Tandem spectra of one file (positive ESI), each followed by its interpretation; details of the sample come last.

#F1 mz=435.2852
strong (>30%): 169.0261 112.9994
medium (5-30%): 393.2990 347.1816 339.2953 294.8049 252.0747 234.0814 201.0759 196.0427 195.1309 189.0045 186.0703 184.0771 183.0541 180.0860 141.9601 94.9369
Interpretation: Ion formula probably C22H44O6P+. A better scan would help confirm this. tR 692 s.
Fragment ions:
  112.9994: CH6O4P+
  169.0261: C4H10O5P+

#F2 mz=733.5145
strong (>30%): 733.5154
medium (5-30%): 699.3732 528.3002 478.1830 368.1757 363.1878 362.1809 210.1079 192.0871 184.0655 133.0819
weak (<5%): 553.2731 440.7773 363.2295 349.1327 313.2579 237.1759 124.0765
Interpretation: Ion formula probably C41H75NaO7P+. This ion alone may not settle the call. tR 709 s.

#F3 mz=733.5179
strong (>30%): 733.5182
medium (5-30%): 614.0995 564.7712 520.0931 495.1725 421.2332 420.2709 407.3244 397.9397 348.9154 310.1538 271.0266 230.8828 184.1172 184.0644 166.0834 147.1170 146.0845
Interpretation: Ion formula probably C41H75NaO7P+. This ion alone may not settle the call. tR 711 s.

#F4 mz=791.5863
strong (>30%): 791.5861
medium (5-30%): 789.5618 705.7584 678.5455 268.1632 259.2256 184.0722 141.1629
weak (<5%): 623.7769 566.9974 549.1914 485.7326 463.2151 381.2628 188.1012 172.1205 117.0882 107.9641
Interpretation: Ion formula probably C42H84N2O9P+. This ion alone may not settle the call. tR 724 s.

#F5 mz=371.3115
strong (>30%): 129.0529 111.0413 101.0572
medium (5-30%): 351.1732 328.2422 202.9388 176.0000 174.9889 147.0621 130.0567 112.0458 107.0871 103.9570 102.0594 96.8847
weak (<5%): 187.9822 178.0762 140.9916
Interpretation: Ion formula probably C22H43O4+. A better scan would help confirm this. Some main peaks are unassigned, so the spectrum may be mixed. tR 760 s.

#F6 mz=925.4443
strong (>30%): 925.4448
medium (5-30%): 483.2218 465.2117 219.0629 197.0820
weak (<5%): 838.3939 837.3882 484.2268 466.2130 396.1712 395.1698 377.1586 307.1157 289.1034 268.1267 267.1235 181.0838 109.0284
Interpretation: Tentatively CC(C)C(=O)OCC1OC(OC2C(COC(=O)C(C)C)OC(OC(=O)C(C)C)C(OC(=O)C(C)C)C2OC(=O)C(C)C)C(OC(=O)C(C)C)C(OC(=O)C(C)C)C1OC(=O)C(C)C or a related isomer (C44H70O19, [M+Na]+). tR 777 s.
Possible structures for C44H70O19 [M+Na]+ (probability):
  CC(C)C(=O)OCC1OC(OC2(COC(=O)C(C)C)OC(COC(=O)C(C)C)C(OC(=O)C(C)C)C2OC(=O)C(C)C)C(OC(=O)C(C)C)C(OC(=O)C(C)C)C1OC(=O)C(C)C: 0.24
  CCCC(=O)OCC1OC(OC2C(COC(=O)CCC)OC(COC(=O)CCC)(OC(=O)CCC)C2OC(=O)CCC)C(OC(=O)CCC)C(OC(=O)CCC)C1OC(=O)CCC: 0.11
  CC(C)C(=O)OCC1OC(OC2C(COC(=O)C(C)C)OC(OC(=O)C(C)C)C(OC(=O)C(C)C)C2OC(=O)C(C)C)C(OC(=O)C(C)C)C(OC(=O)C(C)C)C1OC(=O)C(C)C: 0.08
  CC(C)C(=O)OCC1OC(OC2OC(COC(=O)C(C)C)C(OC(=O)C(C)C)C(OC(=O)C(C)C)C2OC(=O)C(C)C)C(OC(=O)C(C)C)C(OC(=O)C(C)C)C1OC(=O)C(C)C: 0.07
  CCCC(=O)OCC1OC(OC2(COC(=O)CCC)OC(COC(=O)CCC)C(OC(=O)CCC)C2OC(=O)CCC)C(OC(=O)CCC)C(OC(=O)CCC)C1OC(=O)CCC: 0.07
  other: 0.43
Fragment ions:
  109.0284: C6H5O2+
  267.1235: C14H19O5+
  289.1034: C14H18NaO5+
  925.4448: C44H70NaO19+ precursor

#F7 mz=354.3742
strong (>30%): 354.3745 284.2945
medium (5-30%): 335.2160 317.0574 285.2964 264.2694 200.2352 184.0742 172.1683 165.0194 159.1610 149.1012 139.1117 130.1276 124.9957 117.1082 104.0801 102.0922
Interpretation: The ion is C23H48NO+. A better scan would help confirm this. tR 778 s.

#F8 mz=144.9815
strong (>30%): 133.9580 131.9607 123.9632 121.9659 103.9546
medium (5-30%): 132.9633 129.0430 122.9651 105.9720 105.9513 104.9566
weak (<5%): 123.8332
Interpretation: Reads as inorganic or metal-containing ion. tR 791 s.

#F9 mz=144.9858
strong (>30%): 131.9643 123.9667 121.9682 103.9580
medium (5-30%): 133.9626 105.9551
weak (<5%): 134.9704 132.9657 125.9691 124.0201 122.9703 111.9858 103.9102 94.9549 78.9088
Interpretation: Reads as inorganic or metal-containing ion. tR 823 s.

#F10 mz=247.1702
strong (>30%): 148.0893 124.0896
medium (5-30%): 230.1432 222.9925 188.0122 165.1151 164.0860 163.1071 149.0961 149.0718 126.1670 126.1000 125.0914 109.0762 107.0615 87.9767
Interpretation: Ion formula probably C16H23O2+. A better scan would help confirm this. tR 828 s.

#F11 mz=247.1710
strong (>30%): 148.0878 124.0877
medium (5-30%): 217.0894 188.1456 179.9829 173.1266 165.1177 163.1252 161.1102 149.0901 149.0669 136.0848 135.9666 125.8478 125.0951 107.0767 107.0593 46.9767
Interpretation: Ion formula probably C16H23O2+. A better scan would help confirm this. tR 833 s.
Fragment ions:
  125.0951: C8H13O+

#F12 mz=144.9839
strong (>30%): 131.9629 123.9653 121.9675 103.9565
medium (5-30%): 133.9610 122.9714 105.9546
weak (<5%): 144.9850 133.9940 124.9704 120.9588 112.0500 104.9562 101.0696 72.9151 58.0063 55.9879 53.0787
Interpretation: Reads as inorganic or metal-containing ion. tR 855 s.

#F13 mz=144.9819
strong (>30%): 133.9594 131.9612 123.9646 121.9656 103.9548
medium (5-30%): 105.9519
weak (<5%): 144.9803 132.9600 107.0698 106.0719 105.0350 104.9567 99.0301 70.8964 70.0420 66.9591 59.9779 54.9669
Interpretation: Reads as inorganic or metal-containing ion. tR 888 s.

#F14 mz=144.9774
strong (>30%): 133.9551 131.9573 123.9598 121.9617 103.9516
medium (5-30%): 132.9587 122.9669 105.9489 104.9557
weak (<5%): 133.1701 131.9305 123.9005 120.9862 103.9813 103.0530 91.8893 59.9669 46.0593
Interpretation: Reads as inorganic or metal-containing ion. tR 919 s.

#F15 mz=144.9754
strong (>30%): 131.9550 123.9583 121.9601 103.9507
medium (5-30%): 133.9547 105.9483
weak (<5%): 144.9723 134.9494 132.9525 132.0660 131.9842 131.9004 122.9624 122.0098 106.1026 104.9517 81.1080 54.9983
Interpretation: Reads as inorganic or metal-containing ion. tR 951 s.

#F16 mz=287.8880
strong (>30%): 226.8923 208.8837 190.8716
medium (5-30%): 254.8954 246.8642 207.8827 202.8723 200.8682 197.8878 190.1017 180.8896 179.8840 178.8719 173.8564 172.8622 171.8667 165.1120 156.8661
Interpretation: Reads as inorganic or metal-containing ion. A better scan would help confirm this. tR 983 s.

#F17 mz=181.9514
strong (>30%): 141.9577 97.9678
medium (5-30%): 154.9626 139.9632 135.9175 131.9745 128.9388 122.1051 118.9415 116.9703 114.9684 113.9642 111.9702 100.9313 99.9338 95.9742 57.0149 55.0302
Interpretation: Reads as inorganic or metal-containing ion. tR 998 s.

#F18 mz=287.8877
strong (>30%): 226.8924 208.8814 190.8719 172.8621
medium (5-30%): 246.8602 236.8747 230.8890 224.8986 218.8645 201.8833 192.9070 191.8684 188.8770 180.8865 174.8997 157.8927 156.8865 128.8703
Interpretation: Reads as inorganic or metal-containing ion. A better scan would help confirm this. tR 1004 s.

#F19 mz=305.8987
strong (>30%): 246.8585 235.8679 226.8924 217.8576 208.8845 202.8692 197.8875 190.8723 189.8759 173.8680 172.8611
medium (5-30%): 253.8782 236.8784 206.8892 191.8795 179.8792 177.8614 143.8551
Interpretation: Reads as inorganic or metal-containing ion. tR 1007 s.

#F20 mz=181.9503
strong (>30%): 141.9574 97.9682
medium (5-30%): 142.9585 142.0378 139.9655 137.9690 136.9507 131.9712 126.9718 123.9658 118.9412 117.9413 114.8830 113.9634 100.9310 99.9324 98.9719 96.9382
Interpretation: Reads as inorganic or metal-containing ion. tR 1019 s.

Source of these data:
Organism or sample type: Homo sapiens
Acquired on: maXis
Method: aqueous extract, maXis
Material: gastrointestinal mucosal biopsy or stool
Study: Human dataset
